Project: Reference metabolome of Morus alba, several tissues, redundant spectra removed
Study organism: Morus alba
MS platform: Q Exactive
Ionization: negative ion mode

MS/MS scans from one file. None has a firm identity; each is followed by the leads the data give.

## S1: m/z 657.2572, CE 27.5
(59.013 11)  (122.060 7)  (135.044 5)  (136.052 27) [C6H6N3O-]  (136.076 11) [C6H8N4-•]  (148.052 10) [C7H6N3O-]  (149.060 7) [C9H9O2-]  (163.076 10) [C8H9N3O-•]  (165.091 13) [C8H11N3O-•]  (214.123 13) [C14H16NO-]  (229.098 5) [C13H13N2O2-]  (241.098 9) [C14H13N2O2-]  (242.105 16) [C14H14N2O2-•]  (257.129 92) [C15H17N2O2-]  (258.133 7)  (301.119 100) [C16H17N2O4-]  (302.123 7)  (329.232 6)  (355.128 7)  (449.328 11)  (493.299 4)  (495.333 24)
Assignment: Ion formula probably C35H37N4O9-.

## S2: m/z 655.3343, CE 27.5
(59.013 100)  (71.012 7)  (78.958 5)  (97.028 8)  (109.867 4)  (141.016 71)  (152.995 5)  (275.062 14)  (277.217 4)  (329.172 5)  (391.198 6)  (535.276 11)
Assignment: Ion formula probably C33H51O13-. The call may need more than this one scan.

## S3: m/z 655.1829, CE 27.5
(59.013 25)  (67.018 13)  (71.013 12)  (93.033 21)  (99.044 11)  (109.028 15)  (135.044 100)  (137.024 17) [C7H5O3-]  (153.055 17) [C8H9O3-]  (161.024 11) [C9H5O3-]  (177.055 32)  (191.055 19) [C7H11O6-]  (209.118 15) [C12H17O3-]  (235.061 40) [C12H11O5-]  (241.050 28) [C14H9O4-]  (253.050 40) [C15H9O4-]  (279.066 27) [C17H11O4-]  (280.039 15)  (281.045 30) [C16H9O5-]  (293.046 12) [C17H9O5-]  (295.061 55) [C17H11O5-]  (323.056 47) [C18H11O6-]  (331.061 17) [C20H11O5-]  (373.072 20) [C22H13O6-]  (459.109 12) [C26H19O8- loss of C10H12O4]  (477.119 86) [C26H21O9- loss of C10H10O3]  (478.123 14)  (483.108 41)
Assignment: Ion formula probably C36H31O12-.
